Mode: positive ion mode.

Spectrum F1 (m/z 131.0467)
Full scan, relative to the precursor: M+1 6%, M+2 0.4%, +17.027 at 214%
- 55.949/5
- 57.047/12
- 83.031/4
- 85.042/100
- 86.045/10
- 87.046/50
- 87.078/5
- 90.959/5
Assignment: Neutral losses: CH2O2 to 85.042, C2H2O3 to 57.047. Eluted at 11.2 min. Energy setting: 40.

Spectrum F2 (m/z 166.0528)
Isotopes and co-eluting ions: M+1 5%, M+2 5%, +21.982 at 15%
- 51.026/4
- 56.050/46 <C3H6N+>
- 60.053/3
- 64.008/3
- 74.024/100 <C2H4NO2+>
- 75.027/8
- 76.028/9
- 77.023/22 <C2H5O3+>
- 95.061/4
- 102.055/13 <C4H8NO2+>
- 151.022/11
Assignment: [M+H]+ of C5H11NO3S; best candidate, uncertain: Methionine sulfoxide, C[S+]([O-])CCC(N)C(=O)O. Likely class: Carboxylic acids and derivatives. (p = 0.66). Eluted at 9.9 min. Energy setting: 40.
Structure candidates for C5H11NO3S [M+H]+, most likely first: 0.66 Methionine sulfoxide, C[S+]([O-])CCC(N)C(=O)O; 0.34 something else

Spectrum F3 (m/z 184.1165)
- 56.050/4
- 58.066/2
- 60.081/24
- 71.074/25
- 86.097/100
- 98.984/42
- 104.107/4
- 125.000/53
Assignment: Not annotated. The spectrum may be mixed. Eluted at 11.5 min. Energy setting: 40.

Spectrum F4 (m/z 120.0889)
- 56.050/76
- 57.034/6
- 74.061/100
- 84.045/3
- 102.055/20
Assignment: Not annotated. The spectrum may be mixed. Eluted at 10.8 min. Energy setting: 40.

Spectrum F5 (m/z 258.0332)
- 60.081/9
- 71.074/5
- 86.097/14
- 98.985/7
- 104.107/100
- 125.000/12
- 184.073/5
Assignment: Unassigned. The spectrum may be mixed. Eluted at 10.6 min. Energy setting: 40.

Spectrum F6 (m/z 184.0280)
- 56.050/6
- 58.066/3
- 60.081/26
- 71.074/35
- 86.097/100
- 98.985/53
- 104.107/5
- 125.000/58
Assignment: Not annotated. The spectrum may be mixed. Eluted at 11.6 min. Energy setting: 40.

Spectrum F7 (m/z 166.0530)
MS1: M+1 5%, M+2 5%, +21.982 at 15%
- 56.050/16 <C3H6N+>
- 57.054/42
- 71.965/11
- 74.024/100 <C2H4NO2+>
- 75.023/12
- 75.027/73 <C3H7S+>
- 76.030/19
- 102.055/12 <C4H8NO2+>
- 103.059/19
- 133.840/11
- 150.029/22
Assignment: [M+H]+ of C5H11NO3S, probably Methionine sulfoxide, C[S+]([O-])CCC(N)C(=O)O. Likely class: Carboxylic acids and derivatives. This scan alone may not settle the call. (p = 0.80). Eluted at 9.8 min. Energy setting: 40.
Structure candidates for C5H11NO3S [M+H]+, most likely first: 0.80 Methionine sulfoxide, C[S+]([O-])CCC(N)C(=O)O; 0.20 something else

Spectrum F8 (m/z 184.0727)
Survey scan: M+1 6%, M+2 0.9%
- 56.050/5 <C3H6N+>
- 57.054/3
- 60.081/24 <C3H10N+ protonated trimethylamine>
- 61.085/6
- 71.074/27
- 86.097/100 <C5H12N+>
- 88.103/15
- 98.984/7 <H4O4P+>
- 100.989/44
- 125.000/5 <C2H6O4P+>
- 126.004/6
- 127.004/56
- 157.086/3
Assignment: [M]+ of C5H15NO4P, probably Phosphocholine, C[N+](C)(C)CCOP(=O)([O-])O. Likely class: Organonitrogen compounds. (p = 0.84). Eluted at 11.4 min. Energy setting: 40.
Structure candidates for C5H14NO4P [M]+, most likely first: 0.84 Phosphocholine, C[N+](C)(C)CCOP(=O)([O-])O; 0.16 something else

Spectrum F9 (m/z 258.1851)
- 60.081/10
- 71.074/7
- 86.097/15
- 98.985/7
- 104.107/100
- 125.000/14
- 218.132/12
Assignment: Formula candidates: C17H24NO+ (score 0.82, explains 66%). The first would be C17H23NO as [M+H]+. Assuming C17H24NO+: peaks explained: 104.107 C5H14NO+, 86.097 C5H12N+, 60.081 C3H10N+. The spectrum may be mixed. Eluted at 10.7 min. Energy setting: 40.

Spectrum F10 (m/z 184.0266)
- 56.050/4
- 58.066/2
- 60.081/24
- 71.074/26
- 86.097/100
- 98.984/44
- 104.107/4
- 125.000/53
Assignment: Unknown. The spectrum may be mixed. Eluted at 11.5 min. Energy setting: 40.

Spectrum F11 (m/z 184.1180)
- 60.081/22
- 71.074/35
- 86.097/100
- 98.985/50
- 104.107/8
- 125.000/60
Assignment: Unassigned. The spectrum may be mixed. Eluted at 11.5 min. Energy setting: 40.

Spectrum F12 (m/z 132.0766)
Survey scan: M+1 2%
- 79.964/8
- 90.055/100 <C3H8NO2+>
- 97.081/9
- 104.885/9
- 106.147/8
- 132.077/67 <precursor>
Assignment: Likely formula C4H9N3O2 ([M+H]+, ion C4H10N3O2+). Likely class: Carboxylic acids and derivatives. (p = 0.77). Eluted at 10.6 min. Energy setting: 40.
Structure candidates for C4H9N3O2 [M+H]+, most likely first: 0.33 Creatine, CN(CC(=O)O)C(=N)N; 0.05 2-carbamimidamidopropanoic acid, CC(NC(=N)N)C(=O)O; 0.62 something else

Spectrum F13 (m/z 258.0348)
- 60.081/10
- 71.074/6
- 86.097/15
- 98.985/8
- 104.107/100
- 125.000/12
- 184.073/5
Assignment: No annotation. The spectrum may be mixed. Eluted at 10.6 min. Energy setting: 40.

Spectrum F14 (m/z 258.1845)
- 64.884/20
- 89.914/24
- 104.107/100 <C5H14NO+>
- 250.294/22
Assignment: Best ion formula, uncertain: C17H24NO+. (p = 0.54) The spectrum may be mixed. Eluted at 10.7 min. Energy setting: 40.
Structure candidates for C17H23NO [M+H]+, most likely first: 0.30 Dextrorphan, CN1CCC23CCCCC2C1Cc1ccc(O)cc13; 0.70 something else

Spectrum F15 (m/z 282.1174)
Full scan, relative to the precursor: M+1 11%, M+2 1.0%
- 120.066/100 <C4H10NO3+>
- 121.069/81
- 157.074/56
- 247.096/64
Assignment: Best ion formula, uncertain: C10H20NO8+. Another ion of the same compound would help confirm this. (p = 0.88). Eluted at 10.2 min. Energy setting: 40.

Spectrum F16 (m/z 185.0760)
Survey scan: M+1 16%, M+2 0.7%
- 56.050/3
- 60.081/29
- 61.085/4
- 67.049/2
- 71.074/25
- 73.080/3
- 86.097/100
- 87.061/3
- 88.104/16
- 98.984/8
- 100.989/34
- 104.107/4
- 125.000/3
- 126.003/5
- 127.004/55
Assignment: [M]+ of C5H15NO4P, probably Phosphocholine, C[N+](C)(C)CCOP(=O)([O-])O. What was isolated is the M+1 isotope of that ion. (p = 0.77). Eluted at 11.5 min. Energy setting: 40.

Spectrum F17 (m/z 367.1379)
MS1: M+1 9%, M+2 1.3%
- 60.081/11 <C3H10N+>
- 61.085/5
- 71.074/10
- 72.077/4
- 86.097/25 <C5H12N+>
- 87.100/23
- 98.985/23 <H4O4P+>
- 104.107/61 <C5H14NO+>
- 105.111/54
- 121.003/3
- 125.000/34 <C2H6O4P+>
- 126.003/8
- 184.073/100 <C5H15NO4P+>
- 185.077/91
- 339.266/3
Assignment: Best ion formula, uncertain: C10H29N2O8P2+. (p = 0.58). Eluted at 11.4 min. Energy setting: 40.

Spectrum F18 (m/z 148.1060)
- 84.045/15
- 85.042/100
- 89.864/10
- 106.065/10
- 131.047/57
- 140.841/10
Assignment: Unknown. The spectrum may be mixed. Eluted at 11.3 min. Energy setting: 40.

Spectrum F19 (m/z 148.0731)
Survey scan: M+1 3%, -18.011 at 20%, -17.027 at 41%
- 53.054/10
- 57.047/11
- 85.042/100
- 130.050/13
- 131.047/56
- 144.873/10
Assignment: Neutral losses: NH3 to 131.047. Eluted at 11.0 min. Energy setting: 40.

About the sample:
Acquired on: Thermo Q Exactive Orbitrap
Preparation in this study: DMEM plus 10% FBS, with or without 0.2 mM hydrogen peroxide for 30 min, frozen, extracted with methanol plus amino acid internal standards, dried, reconstituted. ZIC-pHILIC column, Q Exactive Orbitrap.
Study design: Cell culture medium (DMEM with 10% fetal bovine serum) was treated with or without hydrogen peroxide to find catabolic products of tryptophan. The metabolomes of treated and untreated medium were compared by untargeted LC-MS.
Run type: medium control
Treatment: untreated
Material: DMEM with 10% fetal bovine serum
This injection: group: NT
Study: Identifying a tryptophan derivative in hydrogen peroxide-treated cell culture medium
